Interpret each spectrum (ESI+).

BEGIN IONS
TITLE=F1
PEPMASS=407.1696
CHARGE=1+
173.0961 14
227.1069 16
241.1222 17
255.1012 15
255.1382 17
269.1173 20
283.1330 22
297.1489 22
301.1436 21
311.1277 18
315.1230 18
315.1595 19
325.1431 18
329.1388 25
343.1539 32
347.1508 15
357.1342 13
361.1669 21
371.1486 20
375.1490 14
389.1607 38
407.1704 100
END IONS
Ion C21H27O8+, likely [M+H]+ of C21H26O8; structure open. (p = 0.93). RT = 5.6 min.
Annotated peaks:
- 173.0961 C12H13O+
- 227.1069 C15H15O2+
- 241.1222 C16H17O2+
- 255.1012 C16H15O3+
- 255.1382 C17H19O2+
- 269.1173 C17H17O3+
- 283.1330 C18H19O3+
- 297.1489 C19H21O3+
- 301.1436 C18H21O4+
- 311.1277 C19H19O4+
- 315.1230 C18H19O5+
- 315.1595 C19H23O4+
- 325.1431 C20H21O4+
- 329.1388 C19H21O5+
- 343.1539 C20H23O5+
- 357.1342 C20H21O6+
- 371.1486 C21H23O6+
- 407.1704 C21H27O8+ (precursor)

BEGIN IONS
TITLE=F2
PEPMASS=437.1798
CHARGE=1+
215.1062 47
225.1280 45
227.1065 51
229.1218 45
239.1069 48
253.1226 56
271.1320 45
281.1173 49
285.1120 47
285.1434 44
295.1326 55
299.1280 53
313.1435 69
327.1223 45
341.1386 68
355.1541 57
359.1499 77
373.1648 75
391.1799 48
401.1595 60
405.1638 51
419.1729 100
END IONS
Ion C22H29O9+, likely [M+H]+ of C22H28O9; structure open. (p = 0.95). RT = 5.7 min.
Annotated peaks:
- 215.1062 C14H15O2+
- 225.1280 C16H17O+
- 227.1065 C15H15O2+
- 229.1218 C15H17O2+
- 239.1069 C16H15O2+
- 253.1226 C17H17O2+
- 271.1320 C17H19O3+
- 285.1120 C17H17O4+
- 295.1326 C19H19O3+
- 299.1280 C18H19O4+
- 313.1435 C19H21O4+
- 327.1223 C19H19O5+
- 341.1386 C20H21O5+
- 355.1541 C21H23O5+
- 359.1499 C20H23O6+
- 373.1648 C21H25O6+
- 401.1595 C22H25O7+

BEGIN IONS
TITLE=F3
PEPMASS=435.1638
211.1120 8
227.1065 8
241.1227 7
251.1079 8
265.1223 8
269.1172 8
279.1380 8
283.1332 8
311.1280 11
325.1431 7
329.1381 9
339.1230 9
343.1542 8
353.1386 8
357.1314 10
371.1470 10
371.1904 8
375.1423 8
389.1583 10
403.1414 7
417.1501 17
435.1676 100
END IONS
Reads as metal adduct ion. (p = 0.58). RT = 5.7 min

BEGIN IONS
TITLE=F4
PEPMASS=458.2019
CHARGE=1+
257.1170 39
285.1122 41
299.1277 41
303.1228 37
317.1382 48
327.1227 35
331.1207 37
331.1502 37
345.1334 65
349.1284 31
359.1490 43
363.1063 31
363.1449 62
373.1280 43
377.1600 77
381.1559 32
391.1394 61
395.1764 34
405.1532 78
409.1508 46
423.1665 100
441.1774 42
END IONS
Ion C21H32NO10+, likely [M+NH4]+ of C21H28O10; structure open. (p = 0.94). RT = 5.7 min.
Annotated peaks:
- 299.1277 C18H19O4+
- 317.1382 C18H21O5+
- 327.1227 C19H19O5+
- 345.1334 C19H21O6+
- 349.1284 C18H21O7+
- 359.1490 C20H23O6+
- 363.1449 C19H23O7+
- 373.1280 C20H21O7+
- 377.1600 C20H25O7+
- 391.1394 C20H23O8+
- 405.1532 C21H25O8+

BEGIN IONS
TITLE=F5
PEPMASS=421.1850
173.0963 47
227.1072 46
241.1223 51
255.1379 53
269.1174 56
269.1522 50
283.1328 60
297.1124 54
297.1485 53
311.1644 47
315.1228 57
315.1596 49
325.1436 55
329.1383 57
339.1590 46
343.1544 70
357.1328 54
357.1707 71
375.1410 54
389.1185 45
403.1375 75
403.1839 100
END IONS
Ion formula probably C22H29O8+. (p = 0.54). RT = 5.7 min.
Annotated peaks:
- 173.0963 C12H13O+
- 227.1072 C15H15O2+
- 241.1223 C16H17O2+
- 255.1379 C17H19O2+
- 269.1174 C17H17O3+
- 283.1328 C18H19O3+
- 297.1485 C19H21O3+
- 311.1644 C20H23O3+
- 315.1228 C18H19O5+
- 315.1596 C19H23O4+
- 325.1436 C20H21O4+
- 329.1383 C19H21O5+
- 339.1590 C21H23O4+
- 343.1544 C20H23O5+
- 357.1328 C20H21O6+
- 357.1707 C21H25O5+

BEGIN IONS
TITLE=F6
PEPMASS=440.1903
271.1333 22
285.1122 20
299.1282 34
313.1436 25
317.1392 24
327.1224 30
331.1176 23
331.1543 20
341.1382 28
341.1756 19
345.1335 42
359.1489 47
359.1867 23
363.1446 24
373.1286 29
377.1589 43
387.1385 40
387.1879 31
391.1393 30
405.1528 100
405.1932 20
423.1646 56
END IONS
Ion formula C21H30NO9+; adduct and structure open. (p = 1.00). RT = 5.7 min.
Annotated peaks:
- 271.1333 C17H19O3+
- 299.1282 C18H19O4+
- 313.1436 C19H21O4+
- 317.1392 C18H21O5+
- 327.1224 C19H19O5+
- 331.1176 C18H19O6+
- 331.1543 C19H23O5+
- 341.1382 C20H21O5+
- 345.1335 C19H21O6+
- 359.1489 C20H23O6+
- 363.1446 C19H23O7+
- 373.1286 C20H21O7+
- 377.1589 C20H25O7+
- 387.1879 C18H29NO8+•
- 391.1393 C20H23O8+
- 423.1646 C21H27O9+

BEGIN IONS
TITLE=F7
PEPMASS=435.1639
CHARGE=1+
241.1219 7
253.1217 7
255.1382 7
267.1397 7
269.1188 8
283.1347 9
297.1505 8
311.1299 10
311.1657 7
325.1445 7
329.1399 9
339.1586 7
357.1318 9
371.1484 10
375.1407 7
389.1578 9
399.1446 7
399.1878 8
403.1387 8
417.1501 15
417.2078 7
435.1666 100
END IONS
Reads as metal adduct ion. (p = 0.58). RT = 5.7 min

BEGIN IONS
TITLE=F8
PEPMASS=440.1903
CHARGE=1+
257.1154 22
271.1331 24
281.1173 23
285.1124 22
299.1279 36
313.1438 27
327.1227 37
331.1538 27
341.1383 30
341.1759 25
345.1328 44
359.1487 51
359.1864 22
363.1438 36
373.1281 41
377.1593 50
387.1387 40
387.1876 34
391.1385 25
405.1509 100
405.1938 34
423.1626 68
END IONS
Ion C21H30NO9+, likely [M+NH4]+ of C21H26O9; structure open. (p = 0.95). RT = 5.8 min.
Annotated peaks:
- 271.1331 C17H19O3+
- 281.1173 C18H17O3+
- 299.1279 C18H19O4+
- 313.1438 C19H21O4+
- 327.1227 C19H19O5+
- 331.1538 C19H23O5+
- 341.1383 C20H21O5+
- 345.1328 C19H21O6+
- 359.1487 C20H23O6+
- 363.1438 C19H23O7+
- 373.1281 C20H21O7+
- 377.1593 C20H25O7+
- 391.1385 C20H23O8+

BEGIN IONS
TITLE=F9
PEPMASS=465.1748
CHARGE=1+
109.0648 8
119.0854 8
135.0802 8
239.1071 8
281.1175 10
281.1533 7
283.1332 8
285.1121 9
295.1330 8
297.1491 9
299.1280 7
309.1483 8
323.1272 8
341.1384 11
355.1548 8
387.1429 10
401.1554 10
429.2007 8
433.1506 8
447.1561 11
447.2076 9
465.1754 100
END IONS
Reads as metal adduct ion. (p = 0.57). RT = 5.8 min

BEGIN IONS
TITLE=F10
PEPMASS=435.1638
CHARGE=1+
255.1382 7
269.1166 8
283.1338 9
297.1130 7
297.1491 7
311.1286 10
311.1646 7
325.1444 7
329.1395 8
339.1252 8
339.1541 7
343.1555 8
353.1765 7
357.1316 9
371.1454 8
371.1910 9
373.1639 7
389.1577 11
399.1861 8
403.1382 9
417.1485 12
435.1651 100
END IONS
Likely calcium adduct ion: CaC16H31N2O9+. (p = 0.56). RT = 5.9 min

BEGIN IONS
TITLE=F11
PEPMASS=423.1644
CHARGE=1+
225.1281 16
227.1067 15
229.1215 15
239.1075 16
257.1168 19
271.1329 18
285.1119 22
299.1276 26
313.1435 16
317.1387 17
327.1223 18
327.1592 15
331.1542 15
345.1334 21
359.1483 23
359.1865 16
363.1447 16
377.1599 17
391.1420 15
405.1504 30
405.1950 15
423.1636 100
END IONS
Ion C21H27O9+, likely [M+H]+ of C21H26O9; structure open. (p = 0.77). RT = 5.9 min.
Annotated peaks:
- 225.1281 C16H17O+
- 227.1067 C15H15O2+
- 229.1215 C15H17O2+
- 239.1075 C16H15O2+
- 257.1168 C16H17O3+
- 271.1329 C17H19O3+
- 285.1119 C17H17O4+
- 299.1276 C18H19O4+
- 313.1435 C19H21O4+
- 317.1387 C18H21O5+
- 327.1223 C19H19O5+
- 327.1592 C20H23O4+
- 331.1542 C19H23O5+
- 345.1334 C19H21O6+
- 359.1483 C20H23O6+
- 363.1447 C19H23O7+
- 377.1599 C20H25O7+
- 423.1636 C21H27O9+ (precursor)

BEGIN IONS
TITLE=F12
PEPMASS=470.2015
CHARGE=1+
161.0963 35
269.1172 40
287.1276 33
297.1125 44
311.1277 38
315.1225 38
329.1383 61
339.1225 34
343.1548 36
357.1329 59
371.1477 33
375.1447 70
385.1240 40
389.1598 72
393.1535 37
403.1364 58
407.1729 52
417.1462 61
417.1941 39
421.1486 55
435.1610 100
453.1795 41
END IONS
Ion formula C22H32NO10+; adduct and structure open. (p = 1.00). RT = 5.9 min.
Annotated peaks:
- 161.0963 C11H13O+
- 287.1276 C17H19O4+
- 311.1277 C19H19O4+
- 329.1383 C19H21O5+
- 339.1225 C20H19O5+
- 343.1548 C20H23O5+
- 357.1329 C20H21O6+
- 375.1447 C20H23O7+
- 389.1598 C21H25O7+
- 393.1535 C20H25O8+
- 421.1486 C21H25O9+

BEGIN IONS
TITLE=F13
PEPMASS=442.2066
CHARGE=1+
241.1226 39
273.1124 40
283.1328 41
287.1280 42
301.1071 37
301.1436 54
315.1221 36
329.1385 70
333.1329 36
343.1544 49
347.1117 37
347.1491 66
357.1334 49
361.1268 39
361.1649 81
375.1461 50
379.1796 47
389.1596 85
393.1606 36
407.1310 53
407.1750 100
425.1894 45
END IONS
Ion C21H32NO9+, likely [M+NH4]+ of C21H28O9; structure open. (p = 0.96). RT = 5.9 min.
Annotated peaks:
- 241.1226 C16H17O2+
- 283.1328 C18H19O3+
- 301.1436 C18H21O4+
- 315.1221 C18H19O5+
- 329.1385 C19H21O5+
- 333.1329 C18H21O6+
- 343.1544 C20H23O5+
- 347.1117 C18H19O7+
- 347.1491 C19H23O6+
- 357.1334 C20H21O6+
- 361.1649 C20H25O6+
- 389.1596 C21H25O7+

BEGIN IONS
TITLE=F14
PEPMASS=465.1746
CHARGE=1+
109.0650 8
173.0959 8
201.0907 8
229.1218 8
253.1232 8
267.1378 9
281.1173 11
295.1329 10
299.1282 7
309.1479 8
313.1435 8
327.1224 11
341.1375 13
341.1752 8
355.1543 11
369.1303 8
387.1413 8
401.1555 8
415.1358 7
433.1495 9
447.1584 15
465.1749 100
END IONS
Ion formula probably C23H29O10+. A better scan would help confirm this. (p = 0.85). RT = 6.0 min.
Annotated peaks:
- 109.0650 C7H9O+
- 173.0959 C12H13O+
- 201.0907 C13H13O2+
- 229.1218 C15H17O2+
- 253.1232 C17H17O2+
- 267.1378 C18H19O2+
- 281.1173 C18H17O3+
- 295.1329 C19H19O3+
- 299.1282 C18H19O4+
- 309.1479 C20H21O3+
- 313.1435 C19H21O4+
- 327.1224 C19H19O5+
- 341.1375 C20H21O5+
- 341.1752 C21H25O4+
- 355.1543 C21H23O5+
- 433.1495 C22H25O9+
- 465.1749 C23H29O10+ (precursor)

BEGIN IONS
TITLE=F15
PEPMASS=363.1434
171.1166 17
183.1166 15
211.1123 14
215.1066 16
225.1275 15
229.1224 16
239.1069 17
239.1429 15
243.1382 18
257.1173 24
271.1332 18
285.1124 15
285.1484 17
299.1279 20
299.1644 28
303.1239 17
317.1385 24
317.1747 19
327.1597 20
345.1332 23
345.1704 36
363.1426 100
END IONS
Ion C19H23O7+, likely [M+H]+ of C19H22O7; structure open. (p = 0.84). RT = 6.0 min.
Annotated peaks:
- 171.1166 C13H15+
- 183.1166 C14H15+
- 211.1123 C15H15O+
- 215.1066 C14H15O2+
- 225.1275 C16H17O+
- 229.1224 C15H17O2+
- 239.1069 C16H15O2+
- 239.1429 C17H19O+
- 243.1382 C16H19O2+
- 257.1173 C16H17O3+
- 271.1332 C17H19O3+
- 285.1124 C17H17O4+
- 285.1484 C18H21O3+
- 299.1279 C18H19O4+
- 317.1385 C18H21O5+
- 345.1332 C19H21O6+
- 363.1426 C19H23O7+ (precursor)

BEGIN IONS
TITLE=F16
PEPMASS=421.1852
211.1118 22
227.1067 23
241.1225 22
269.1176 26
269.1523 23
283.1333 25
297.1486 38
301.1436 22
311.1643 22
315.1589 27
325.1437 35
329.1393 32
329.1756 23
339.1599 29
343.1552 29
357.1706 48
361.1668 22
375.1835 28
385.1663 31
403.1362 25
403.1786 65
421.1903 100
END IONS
Ion C22H29O8+, likely [M+H]+ of C22H28O8; structure open. (p = 0.94). RT = 6.0 min.
Annotated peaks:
- 211.1118 C15H15O+
- 227.1067 C15H15O2+
- 241.1225 C16H17O2+
- 269.1176 C17H17O3+
- 283.1333 C18H19O3+
- 297.1486 C19H21O3+
- 301.1436 C18H21O4+
- 311.1643 C20H23O3+
- 315.1589 C19H23O4+
- 325.1437 C20H21O4+
- 329.1393 C19H21O5+
- 329.1756 C20H25O4+
- 339.1599 C21H23O4+
- 357.1706 C21H25O5+
- 421.1903 C22H29O8+ (precursor)

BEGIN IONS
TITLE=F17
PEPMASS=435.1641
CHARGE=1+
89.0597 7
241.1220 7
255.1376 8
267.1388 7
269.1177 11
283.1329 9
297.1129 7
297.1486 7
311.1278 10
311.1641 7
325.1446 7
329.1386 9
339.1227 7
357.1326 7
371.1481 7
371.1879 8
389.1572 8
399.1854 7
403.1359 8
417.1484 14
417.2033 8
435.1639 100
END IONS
Reads as metal adduct ion. (p = 0.58). RT = 6.0 min

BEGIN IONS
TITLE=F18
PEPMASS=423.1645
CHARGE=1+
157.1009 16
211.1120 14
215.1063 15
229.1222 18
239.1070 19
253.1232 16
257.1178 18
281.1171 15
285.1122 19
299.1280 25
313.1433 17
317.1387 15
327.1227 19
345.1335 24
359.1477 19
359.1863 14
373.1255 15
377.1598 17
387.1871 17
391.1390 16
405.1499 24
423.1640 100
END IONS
Ion C21H27O9+, likely [M+H]+ of C21H26O9; structure open. (p = 0.85). RT = 6.0 min.
Annotated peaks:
- 157.1009 C12H13+
- 211.1120 C15H15O+
- 215.1063 C14H15O2+
- 229.1222 C15H17O2+
- 239.1070 C16H15O2+
- 253.1232 C17H17O2+
- 257.1178 C16H17O3+
- 281.1171 C18H17O3+
- 285.1122 C17H17O4+
- 299.1280 C18H19O4+
- 313.1433 C19H21O4+
- 317.1387 C18H21O5+
- 327.1227 C19H19O5+
- 345.1335 C19H21O6+
- 377.1598 C20H25O7+
- 391.1390 C20H23O8+
- 423.1640 C21H27O9+ (precursor)

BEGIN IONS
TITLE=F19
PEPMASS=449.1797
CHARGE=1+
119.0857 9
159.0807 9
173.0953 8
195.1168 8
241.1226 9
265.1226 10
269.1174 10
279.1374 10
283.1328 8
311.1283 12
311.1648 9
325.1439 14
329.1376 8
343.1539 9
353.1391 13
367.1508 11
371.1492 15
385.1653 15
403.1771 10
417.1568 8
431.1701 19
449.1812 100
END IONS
Ion formula probably C23H29O9+. A better scan would help confirm this. (p = 0.87). RT = 6.0 min.
Annotated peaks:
- 119.0857 C9H11+
- 159.0807 C11H11O+
- 173.0953 C12H13O+
- 195.1168 C15H15+
- 241.1226 C16H17O2+
- 265.1226 C18H17O2+
- 269.1174 C17H17O3+
- 279.1374 C19H19O2+
- 283.1328 C18H19O3+
- 311.1283 C19H19O4+
- 311.1648 C20H23O3+
- 325.1439 C20H21O4+
- 329.1376 C19H21O5+
- 343.1539 C20H23O5+
- 353.1391 C21H21O5+
- 371.1492 C21H23O6+
- 385.1653 C22H25O6+
- 431.1701 C23H27O8+
- 449.1812 C23H29O9+ (precursor)

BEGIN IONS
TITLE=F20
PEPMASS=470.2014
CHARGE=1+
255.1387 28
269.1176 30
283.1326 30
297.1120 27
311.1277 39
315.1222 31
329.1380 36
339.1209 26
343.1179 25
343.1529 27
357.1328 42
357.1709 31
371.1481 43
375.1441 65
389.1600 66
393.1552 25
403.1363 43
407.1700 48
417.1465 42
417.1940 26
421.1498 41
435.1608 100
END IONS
Ion C22H32NO10+, likely [M+NH4]+ of C22H28O10; structure open. (p = 0.93). RT = 6.0 min.
Annotated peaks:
- 255.1387 C17H19O2+
- 311.1277 C19H19O4+
- 329.1380 C19H21O5+
- 343.1179 C19H19O6+
- 357.1328 C20H21O6+
- 371.1481 C21H23O6+
- 375.1441 C20H23O7+
- 389.1600 C21H25O7+
- 393.1552 C20H25O8+
- 407.1700 C21H27O8+
- 421.1498 C21H25O9+

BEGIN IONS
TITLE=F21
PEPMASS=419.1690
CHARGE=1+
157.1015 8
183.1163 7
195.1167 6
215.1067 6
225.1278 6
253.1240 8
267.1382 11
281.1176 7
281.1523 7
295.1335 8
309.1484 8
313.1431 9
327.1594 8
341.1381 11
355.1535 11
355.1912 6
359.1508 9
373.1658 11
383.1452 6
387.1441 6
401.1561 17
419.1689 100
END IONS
Ion formula probably C22H27O8+. A better scan would help confirm this. (p = 0.90). RT = 6.0 min.
Annotated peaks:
- 157.1015 C12H13+
- 183.1163 C14H15+
- 195.1167 C15H15+
- 215.1067 C14H15O2+
- 225.1278 C16H17O+
- 267.1382 C18H19O2+
- 281.1176 C18H17O3+
- 295.1335 C19H19O3+
- 309.1484 C20H21O3+
- 313.1431 C19H21O4+
- 327.1594 C20H23O4+
- 341.1381 C20H21O5+
- 355.1535 C21H23O5+
- 387.1441 C21H23O7+
- 419.1689 C22H27O8+ (precursor)

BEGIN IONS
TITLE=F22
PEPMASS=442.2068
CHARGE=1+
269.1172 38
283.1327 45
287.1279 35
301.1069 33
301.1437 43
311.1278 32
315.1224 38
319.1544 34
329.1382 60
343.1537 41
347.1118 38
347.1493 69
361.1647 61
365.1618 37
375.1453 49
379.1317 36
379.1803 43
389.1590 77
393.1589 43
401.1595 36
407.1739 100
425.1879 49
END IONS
Ion C21H32NO9+, likely [M+NH4]+ of C21H28O9; structure open. (p = 0.95). RT = 6.0 min.
Annotated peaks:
- 283.1327 C18H19O3+
- 301.1437 C18H21O4+
- 311.1278 C19H19O4+
- 315.1224 C18H19O5+
- 319.1544 C18H23O5+
- 329.1382 C19H21O5+
- 343.1537 C20H23O5+
- 347.1118 C18H19O7+
- 347.1493 C19H23O6+
- 361.1647 C20H25O6+
- 389.1590 C21H25O7+

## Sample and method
Source given for the study: environmental samples
Instrument: Q Exactive
Preparation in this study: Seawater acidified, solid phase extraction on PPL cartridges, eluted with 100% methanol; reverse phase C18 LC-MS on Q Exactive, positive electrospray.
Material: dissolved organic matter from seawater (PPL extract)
Extract: solid phase extraction (PPL), methanol
Method: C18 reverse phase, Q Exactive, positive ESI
Title: Lab ETNP 2017 and 2018
